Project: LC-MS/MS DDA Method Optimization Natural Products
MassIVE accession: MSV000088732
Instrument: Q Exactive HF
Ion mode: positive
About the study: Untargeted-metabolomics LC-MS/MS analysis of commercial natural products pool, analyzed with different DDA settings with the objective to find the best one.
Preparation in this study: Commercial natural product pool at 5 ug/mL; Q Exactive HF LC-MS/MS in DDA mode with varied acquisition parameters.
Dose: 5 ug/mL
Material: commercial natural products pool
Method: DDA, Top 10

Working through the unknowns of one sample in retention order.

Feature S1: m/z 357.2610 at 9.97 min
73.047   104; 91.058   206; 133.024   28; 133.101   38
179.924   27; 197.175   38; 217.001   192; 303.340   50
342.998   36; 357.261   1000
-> The ion is C18H38NaO5+. Another ion of the same compound would help confirm this.

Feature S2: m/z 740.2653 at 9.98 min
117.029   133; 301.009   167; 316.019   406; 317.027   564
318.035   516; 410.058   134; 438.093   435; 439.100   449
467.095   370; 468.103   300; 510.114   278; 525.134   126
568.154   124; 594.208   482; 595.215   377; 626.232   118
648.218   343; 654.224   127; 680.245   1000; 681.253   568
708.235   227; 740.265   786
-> Neutral losses: C2H4O2 to 680.245, C6H10O4 to 594.208. No formula scored well. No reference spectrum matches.

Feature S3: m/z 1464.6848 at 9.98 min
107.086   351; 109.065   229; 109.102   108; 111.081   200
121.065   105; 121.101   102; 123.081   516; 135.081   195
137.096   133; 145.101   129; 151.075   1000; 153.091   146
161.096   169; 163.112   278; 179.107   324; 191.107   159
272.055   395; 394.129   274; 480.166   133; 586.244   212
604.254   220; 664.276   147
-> Low-mass fragments fit 163.112 C11H15O+, 145.101 C11H13+, 137.096 C9H13O+, 135.081 C9H11O+, 123.081 C8H11O+, 121.101 C9H13+, 121.065 C8H9O+, 111.081 C7H11O+, 109.102 C8H13+, 109.065 C7H9O+, 107.086 C8H11+. No formula scored well. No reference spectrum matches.

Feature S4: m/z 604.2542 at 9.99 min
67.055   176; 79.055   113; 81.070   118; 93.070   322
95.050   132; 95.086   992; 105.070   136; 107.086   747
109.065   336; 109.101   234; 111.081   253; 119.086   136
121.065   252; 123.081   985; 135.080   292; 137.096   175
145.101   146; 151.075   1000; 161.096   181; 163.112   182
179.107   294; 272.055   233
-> Ion formula probably C34H38NO9+. Estimated probability 0.59.
Chance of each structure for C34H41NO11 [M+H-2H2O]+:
Demethyl-desacetyl-rifamycin S, CC1=CC=CC(C)C(O)C(C)C(O)C(C)C(O)C(C)C(O)C=COC2(C)Oc3c(C)c(O)c4c(c3C2=O)C(=O)C=C(NC1=O)C4=O: 10%
other: 90%
Peaks:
67.055 C5H7+
79.055 C6H7+
81.070 C6H9+
93.070 C7H9+
95.050 C6H7O+
95.086 C7H11+
105.070 C8H9+
107.086 C8H11+
109.065 C7H9O+
109.101 C8H13+
111.081 C7H11O+
119.086 C9H11+
121.065 C8H9O+
123.081 C8H11O+
135.080 C9H11O+
137.096 C9H13O+
145.101 C11H13+
151.075 C9H11O2+
161.096 C11H13O+
163.112 C11H15O+
179.107 C11H15O2+
272.055 C14H10NO5+

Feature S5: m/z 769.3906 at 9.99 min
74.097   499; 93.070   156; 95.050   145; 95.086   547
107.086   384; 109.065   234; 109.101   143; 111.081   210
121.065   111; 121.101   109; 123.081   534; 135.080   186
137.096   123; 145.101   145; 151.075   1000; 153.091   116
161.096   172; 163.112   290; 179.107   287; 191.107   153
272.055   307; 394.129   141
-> [M+H]+ of C41H56N2O12; a weak lead is CCCNCc1c2c(O)c3c(O)c(C)c4c(c3c1O)C(=O)C(C)(OC=CC(OC)C(C)C(OC(C)=O)C(C)C(O)C(C)C(O)C(C)C=CC=C(C)C(=O)N2)O4 or something close to it. Estimated probability 0.52.
Chance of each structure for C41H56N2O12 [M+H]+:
CCN(CC)C(=O)COc1cc2c(O)c3c(O)c(C)c4c(c13)C(=O)C(C)(OC=CC(OC)C(C)C(O)C(C)C(O)C(C)C(O)C(C)C=CC=C(C)C(=O)N2)O4: 29%
CCCNCc1c2c(O)c3c(O)c(C)c4c(c3c1O)C(=O)C(C)(OC=CC(OC)C(C)C(OC(C)=O)C(C)C(O)C(C)C(O)C(C)C=CC=C(C)C(=O)N2)O4: 7%
other: 64%
Peaks:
74.097 C4H12N+
93.070 C7H9+
95.050 C6H7O+
95.086 C7H11+
107.086 C8H11+
109.065 C7H9O+
109.101 C8H13+
111.081 C7H11O+
121.065 C8H9O+
121.101 C9H13+
123.081 C8H11O+
135.080 C9H11O+
137.096 C9H13O+
145.101 C11H13+
151.075 C9H11O2+
153.091 C9H13O2+
161.096 C11H13O+
163.112 C11H15O+
179.107 C11H15O2+
191.107 C12H15O2+
272.055 C14H10NO5+
394.129 C22H20NO6+

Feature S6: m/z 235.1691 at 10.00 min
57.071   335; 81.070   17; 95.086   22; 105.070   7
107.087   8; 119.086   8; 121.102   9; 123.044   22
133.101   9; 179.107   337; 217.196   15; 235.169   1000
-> Tentatively 3,5-Ditert-butyl-4-hydroxybenzaldehyde, CC(C)(C)c1cc(C=O)cc(C(C)(C)C)c1O (C15H22O2, [M+H]+). Estimated probability 0.59.
Chance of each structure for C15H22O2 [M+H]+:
3,5-Ditert-butyl-4-hydroxybenzaldehyde, CC(C)(C)c1cc(C=O)cc(C(C)(C)C)c1O: 59%
3,5-Di-tert-butylsalicylaldehyde, CC(C)(C)c1cc(C=O)c(O)c(C(C)(C)C)c1: 6%
other: 35%
Peaks:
57.071 C4H9+
81.070 C6H9+
95.086 C7H11+
123.044 C7H7O2+
179.107 C11H15O2+ (C4H8 lost)
235.169 precursor

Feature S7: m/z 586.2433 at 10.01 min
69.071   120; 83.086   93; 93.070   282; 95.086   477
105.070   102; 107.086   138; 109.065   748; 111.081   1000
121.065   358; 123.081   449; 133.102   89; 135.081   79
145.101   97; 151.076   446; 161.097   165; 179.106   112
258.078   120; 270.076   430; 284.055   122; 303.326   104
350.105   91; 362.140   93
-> Low-mass fragments fit 151.076 C9H11O2+, 135.081 C9H11O+, 133.102 C10H13+, 123.081 C8H11O+, 121.065 C8H9O+, 111.081 C7H11O+, 109.065 C7H9O+, 107.086 C8H11+, 105.070 C8H9+, 95.086 C7H11+, 93.070 C7H9+. No formula scored well. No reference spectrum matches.

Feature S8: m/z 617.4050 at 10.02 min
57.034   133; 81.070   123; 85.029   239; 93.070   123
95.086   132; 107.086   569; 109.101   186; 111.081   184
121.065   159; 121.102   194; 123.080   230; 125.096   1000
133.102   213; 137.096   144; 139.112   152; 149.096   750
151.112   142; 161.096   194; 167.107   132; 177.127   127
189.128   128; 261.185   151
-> Ion formula probably C36H57O8+. Estimated probability 0.58.
Peaks:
57.034 C3H5O+
81.070 C6H9+
85.029 C4H5O2+
93.070 C7H9+
95.086 C7H11+
107.086 C8H11+
109.101 C8H13+
111.081 C7H11O+
121.065 C8H9O+
121.102 C9H13+
123.080 C8H11O+
125.096 C8H13O+
133.102 C10H13+
137.096 C9H13O+
139.112 C9H15O+
149.096 C10H13O+
151.112 C10H15O+
161.096 C11H13O+
167.107 C10H15O2+
177.127 C12H17O+
189.128 C13H17O+
261.185 C17H25O2+

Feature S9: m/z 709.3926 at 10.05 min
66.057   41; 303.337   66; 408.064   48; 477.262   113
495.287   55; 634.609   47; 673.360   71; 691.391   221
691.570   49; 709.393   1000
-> The ion is C39H58NaO10+. This scan alone may not settle the call.

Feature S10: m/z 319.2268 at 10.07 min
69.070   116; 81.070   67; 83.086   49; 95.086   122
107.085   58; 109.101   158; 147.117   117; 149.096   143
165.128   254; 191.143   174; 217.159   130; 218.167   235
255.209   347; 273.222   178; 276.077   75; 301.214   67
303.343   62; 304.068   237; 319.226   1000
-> C20H31O3+; most likely C20H30O3 as [M+H]+. No structure assigned. Likely class: Prenol lipids. Estimated probability 0.78.
Chance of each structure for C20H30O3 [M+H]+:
Isosteviol, CC12CCC3C(CCC4C(C)(C(=O)O)CCCC34C)(CC1=O)C2: 35%
Steviol, C=C1CC23CCC4C(C)(C(=O)O)CCCC4(C)C2CCC1(O)C3: 18%
C=CC1(C)CCC2C(=C(O)CC3C(C)(C(=O)O)CCCC23C)C1: 9%
7alpha-Hydroxykaur-16-en-19-oic acid, C=C1CC23CC1CCC2C1(C)CCCC(C)(C(=O)O)C1CC3O: 4%
CC(C)C1=CC2=C(O)CC3C(C)(C(=O)O)CCCC3(C)C2CC1: 4%
other: 30%
Peaks:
69.070 C5H9+
81.070 C6H9+
83.086 C6H11+
95.086 C7H11+
107.085 C8H11+
109.101 C8H13+
147.117 C11H15+
149.096 C10H13O+
165.128 C11H17O+
191.143 C13H19O+
217.159 C15H21O+
218.167 C15H22O+•
273.222 C19H29O+ (CH2O2 lost)
319.226 precursor

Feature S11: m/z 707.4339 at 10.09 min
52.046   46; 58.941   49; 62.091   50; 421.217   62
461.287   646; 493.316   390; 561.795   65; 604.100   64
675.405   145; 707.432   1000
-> [M+Na]+ of C37H64O11; a weak lead is CCC1(C2OC(C3OC(O)(CO)C(C)CC3C)CC2C)CCC(C2(C)CCC3(CC(O)C(C)C(C(C)C(OC)C(C)C(=O)OC)O3)O2)O1 or something close to it. Likely class: Fatty Acyls. This scan alone may not settle the call. Estimated probability 0.51.
Chance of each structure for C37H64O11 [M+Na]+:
CCC1(C2OC(C3OC(O)(CO)C(C)CC3C)CC2C)CCC(C2(C)CCC3(CC(O)C(C)C(C(C)C(OC)C(C)C(=O)OC)O3)O2)O1: 10%
CCC1(C2OC(C3OC(CO)(OC)C(C)CC3C)CC2C)CCC(C2(C)CCC3(CC(O)C(C)C(C(C)C(OC)C(C)C(=O)O)O3)O2)O1: 10%
Kijimicin, CCC(O)C1(C)CC(C)C(O)(C2CC(C)C(C3(C)CCC(C4CCC5(O4)OC(C(C)C(OC)C(C)C(=O)O)C(C)C(OC)C5C)O3)O2)O1: 3%
other: 77%
Peaks:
461.287 C25H42NaO6+
493.316 C28H45O7+
707.432 precursor

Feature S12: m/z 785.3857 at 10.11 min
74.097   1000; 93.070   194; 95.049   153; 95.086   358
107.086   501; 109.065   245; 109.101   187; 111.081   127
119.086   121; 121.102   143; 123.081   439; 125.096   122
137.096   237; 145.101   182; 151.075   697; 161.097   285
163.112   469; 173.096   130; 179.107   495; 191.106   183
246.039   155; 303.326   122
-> [M+H]+ of C41H56N2O13; a weak lead is COC1C=COC2(C)Oc3c(C)c(O)c4c(O)c(c(CN(C)CCO)c(O)c4c3C2=O)NC(=O)C(C)=CC=CC(C)C(O)C(C)C(O)C(C)C(OC(C)=O)C1C or something close to it. Estimated probability 0.51.
Peaks:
74.097 C4H12N+
93.070 C7H9+
95.049 C6H7O+
95.086 C7H11+
107.086 C8H11+
109.065 C7H9O+
109.101 C8H13+
111.081 C7H11O+
119.086 C9H11+
121.102 C9H13+
123.081 C8H11O+
125.096 C8H13O+
137.096 C9H13O+
145.101 C11H13+
151.075 C9H11O2+
161.097 C11H13O+
163.112 C11H15O+
173.096 C12H13O+
179.107 C11H15O2+
191.106 C12H15O2+
246.039 C12H8NO5+

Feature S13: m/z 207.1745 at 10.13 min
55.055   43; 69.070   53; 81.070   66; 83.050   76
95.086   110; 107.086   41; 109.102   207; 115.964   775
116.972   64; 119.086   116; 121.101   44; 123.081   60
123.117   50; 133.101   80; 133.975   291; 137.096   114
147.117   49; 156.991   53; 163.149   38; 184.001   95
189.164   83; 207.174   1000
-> C14H23O+; most likely C14H22O as [M+H]+. No structure assigned.

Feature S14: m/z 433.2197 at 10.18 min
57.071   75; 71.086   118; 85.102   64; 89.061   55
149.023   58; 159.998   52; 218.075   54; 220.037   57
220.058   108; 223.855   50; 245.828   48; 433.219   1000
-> Ion formula probably C22H34NaO7+. Estimated probability 0.83.
Peaks:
57.071 C4H9+
71.086 C5H11+
85.102 C6H13+
149.023 C8H5O3+
220.037 C11H8O5+•
433.219 precursor

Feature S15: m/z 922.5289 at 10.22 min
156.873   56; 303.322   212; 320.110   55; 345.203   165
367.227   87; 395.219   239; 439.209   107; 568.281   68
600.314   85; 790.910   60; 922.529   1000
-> Tentatively COC1CC(CC(C)C2CC(=O)C(C)C=C(C)C(O)C(OC)C(=O)C(C)CC(C)C=CC=CC=C(C)C(O)CC3CCC(C)C(O)(O3)C(=O)C(=O)N3CCCCC3C(=O)O2)CCC1O (C50H77NO13, [M+Na]+). Estimated probability 0.58.
Chance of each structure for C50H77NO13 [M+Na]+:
COC1CC(CC(C)C2CC(=O)C(C)C=C(C)C(O)C(OC)C(=O)C(C)CC(C)C=CC=CC=C(C)C(O)CC3CCC(C)C(O)(O3)C(=O)C(=O)N3CCCCC3C(=O)O2)CCC1O: 58%
COC1CC2CCC(C)C(O)(O2)C(=O)C(=O)N2CCCCC2C(=O)OC(C(C)CC2CCC(O)C(OC)C2)CC(=O)C(C)C=C(C)C(O)C(O)C(=O)C(C)CC(C)C=CC=CC=C1C: 9%
COC1C=CC=CC=CC(C)CC(C)C(=O)C(OC)C(O)C(C)=CC(C)C(=O)CC(C(C)CC2CCC(O)C(OC)C2)OC(=O)C2CCCCN2C(=O)C(=O)C2(O)OC(CCC2C)C1: 4%
COC1CC2CCC(C)C(O)(O2)C(=O)C(=O)N2CCCCC2C(=O)OC(C(C)CC2CCC(O)C(OC)C2)CC(=O)C(C)=CC(C)C(O)C(OC)C(=O)CCC(C)C=CC=CC=C1C: 3%
other: 26%
Peaks:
320.110 C14H19NNaO6+
367.227 C24H31O3+
395.219 C23H32NaO4+
439.209 C24H32NaO6+
600.314 C31H47NNaO9+
922.529 precursor

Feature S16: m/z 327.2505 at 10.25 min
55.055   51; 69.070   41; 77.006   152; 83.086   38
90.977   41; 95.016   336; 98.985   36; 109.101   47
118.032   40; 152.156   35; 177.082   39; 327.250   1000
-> Low-mass fragments fit 109.101 C8H13+, 83.086 C6H11+. No formula scored well. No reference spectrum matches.

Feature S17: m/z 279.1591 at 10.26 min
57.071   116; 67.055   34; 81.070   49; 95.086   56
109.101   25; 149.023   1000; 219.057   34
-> [M+H]+ of C16H22O4; a weak lead is Dibutyl phthalate, CCCCOC(=O)c1ccccc1C(=O)OCCCC or something close to it. Likely class: Benzene and substituted derivatives. Estimated probability 0.67.
Chance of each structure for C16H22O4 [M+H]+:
Dibutyl phthalate, CCCCOC(=O)c1ccccc1C(=O)OCCCC: 67%
Diisobutyl phthalate, CC(C)COC(=O)c1ccccc1C(=O)OCC(C)C: 8%
other: 25%
Peaks:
57.071 C4H9+
81.070 C6H9+
95.086 C7H11+
149.023 C8H5O3+

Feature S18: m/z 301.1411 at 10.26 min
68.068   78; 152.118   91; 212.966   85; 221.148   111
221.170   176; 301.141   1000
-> Ion formula probably C16H22NaO4+.

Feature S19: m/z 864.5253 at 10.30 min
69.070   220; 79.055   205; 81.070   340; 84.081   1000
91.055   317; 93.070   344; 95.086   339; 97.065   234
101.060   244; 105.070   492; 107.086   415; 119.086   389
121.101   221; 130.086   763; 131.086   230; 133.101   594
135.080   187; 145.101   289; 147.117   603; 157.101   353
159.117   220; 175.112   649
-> Ion formula probably C50H74NO11+. Estimated probability 0.69.
Chance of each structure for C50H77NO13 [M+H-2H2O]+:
COC1CC(CC(C)C2CC(=O)C(C)C=C(C)C(O)C(OC)C(=O)C(C)CC(C)C=CC=CC=C(C)C(O)CC3CCC(C)C(O)(O3)C(=O)C(=O)N3CCCCC3C(=O)O2)CCC1O: 17%
41-O-demethylrapamycin, COC1CC2CCC(C)C(O)(O2)C(=O)C(=O)N2CCCCC2C(=O)OC(C(C)CC2CCC(O)C(O)C2)CC(=O)C(C)C=C(C)C(O)C(OC)C(=O)C(C)CC(C)C=CC=CC=C1C: 3%
other: 80%
Peaks:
69.070 C5H9+
79.055 C6H7+
81.070 C6H9+
84.081 C5H10N+
91.055 C7H7+
93.070 C7H9+
95.086 C7H11+
97.065 C6H9O+
101.060 C5H9O2+
105.070 C8H9+
107.086 C8H11+
119.086 C9H11+
121.101 C9H13+
130.086 C6H12NO2+
131.086 C10H11+
133.101 C10H13+
135.080 C9H11O+
145.101 C11H13+
147.117 C11H15+
157.101 C12H13+
159.117 C12H15+
175.112 C12H15O+

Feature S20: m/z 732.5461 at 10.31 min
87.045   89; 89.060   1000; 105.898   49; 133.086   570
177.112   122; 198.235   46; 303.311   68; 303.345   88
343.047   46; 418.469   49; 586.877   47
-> [M+NH4]+ of C36H74O13; a weak lead is CCCCCCCCCCCCOCCOCCOCCOCCOCCOCCOCCOCCOCCOCCOCCOCCO or something close to it. Likely class: Organooxygen compounds. Estimated probability 0.58.
Chance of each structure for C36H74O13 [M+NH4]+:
CCCCCCCCCCCCOCCOCCOCCOCCOCCOCCOCCOCCOCCOCCOCCOCCO: 58%
CCCCCCCCCCCCC(O)COCCOCCOCCOCCOCCOCCOCCOCCOCCOCCOCCO: 3%
other: 39%
Peaks:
87.045 C4H7O2+
89.060 C4H9O2+
133.086 C6H13O3+
177.112 C8H17O4+

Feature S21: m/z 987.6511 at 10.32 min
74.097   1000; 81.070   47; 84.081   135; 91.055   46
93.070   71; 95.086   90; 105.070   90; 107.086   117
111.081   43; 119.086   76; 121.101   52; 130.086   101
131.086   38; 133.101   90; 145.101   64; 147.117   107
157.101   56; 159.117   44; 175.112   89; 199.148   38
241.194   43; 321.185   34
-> [M+NH4]+ of C55H87NO13; a weak lead is CCOC1CCC(CC(C)C2CC(=O)C(C)C=C(C)C(OCC)C(OC)C(=O)C(C)CC(C)C=CC=CC=C(C)C(OC)CC3CCC(C)C(O)(O3)C(=O)C(=O)N3CCCCC3C(=O)O2)CC1OC or something close to it. Estimated probability 0.52.
Chance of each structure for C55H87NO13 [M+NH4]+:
CCCCOC1CCC(CC(C)C2CC(=O)C(C)C=C(C)C(O)C(OC)C(=O)C(C)CC(C)C=CC=CC=C(C)C(OC)CC3CCC(C)C(O)(O3)C(=O)C(=O)N3CCCCC3C(=O)O2)CC1OC: 6%
CCOC1CCC(CC(C)C2CC(=O)C(C)C=C(C)C(OCC)C(OC)C(=O)C(C)CC(C)C=CC=CC=C(C)C(OC)CC3CCC(C)C(O)(O3)C(=O)C(=O)N3CCCCC3C(=O)O2)CC1OC: 6%
C=C1C(C)CC(C)C=CC=CC=C(C)C(OC)CC2CCC(C)C(O)(O2)C(=O)C(=O)N2CCCCC2C(=O)OC(C(C)CC2CCC(OCCOC)C(OC)C2)CC(=O)C(C)C=C(C)C(O)C1OC: 5%
CCCOC1CCC(CC(C)C2CC(=O)C(C)C=C(C)C(OC)C(OC)C(=O)C(C)CC(C)C=CC=CC=C(C)C(OC)CC3CCC(C)C(O)(O3)C(=O)C(=O)N3CCCCC3C(=O)O2)CC1OC: 4%
other: 79%
Peaks:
74.097 C4H12N+
81.070 C6H9+
84.081 C5H10N+
91.055 C7H7+
93.070 C7H9+
95.086 C7H11+
105.070 C8H9+
107.086 C8H11+
111.081 C7H11O+
119.086 C9H11+
121.101 C9H13+
130.086 C6H12NO2+
133.101 C10H13+
145.101 C11H13+
147.117 C11H15+
157.101 C12H13+
159.117 C12H15+
175.112 C12H15O+

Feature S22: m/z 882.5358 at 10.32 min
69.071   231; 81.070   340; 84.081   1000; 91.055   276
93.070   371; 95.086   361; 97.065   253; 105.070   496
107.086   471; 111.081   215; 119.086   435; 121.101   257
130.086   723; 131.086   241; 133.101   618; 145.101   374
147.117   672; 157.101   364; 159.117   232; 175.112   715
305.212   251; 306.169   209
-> Ion formula probably C50H76NO12+. Estimated probability 0.81.
Chance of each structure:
COC1CC(CC(C)C2CC(=O)C(C)=CC(C)C(O)C(OC)C(=O)C(C)CC(C)C=CC=CC=C(C)C(O)CC3CCC(C)C(O)(O3)C(=O)C(=O)N3CCCCC3C(=O)O2)CCC1O as [M+H-H2O]+: 18%
COC1CC(CC(C)C2CC(=O)C(C)C=C(C)C(O)C(OC)C(=O)C(C)CC(C)C=CC=CC=C(C)C=CC3CCC(C)C(O)(O3)C(=O)C(=O)N3CCCCC3C(=O)O2)CCC1O as [M+H]+: 5%
41-O-demethylrapamycin, COC1CC2CCC(C)C(O)(O2)C(=O)C(=O)N2CCCCC2C(=O)OC(C(C)CC2CCC(O)C(O)C2)CC(=O)C(C)C=C(C)C(O)C(OC)C(=O)C(C)CC(C)C=CC=CC=C1C as [M+H-H2O]+: 3%
other: 74%
Peaks:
69.071 C5H9+
81.070 C6H9+
84.081 C5H10N+
91.055 C7H7+
93.070 C7H9+
95.086 C7H11+
97.065 C6H9O+
105.070 C8H9+
107.086 C8H11+
111.081 C7H11O+
119.086 C9H11+
121.101 C9H13+
130.086 C6H12NO2+
131.086 C10H11+
133.101 C10H13+
145.101 C11H13+
147.117 C11H15+
157.101 C12H13+
159.117 C12H15+
175.112 C12H15O+
305.212 C19H29O3+
306.169 C17H24NO4+
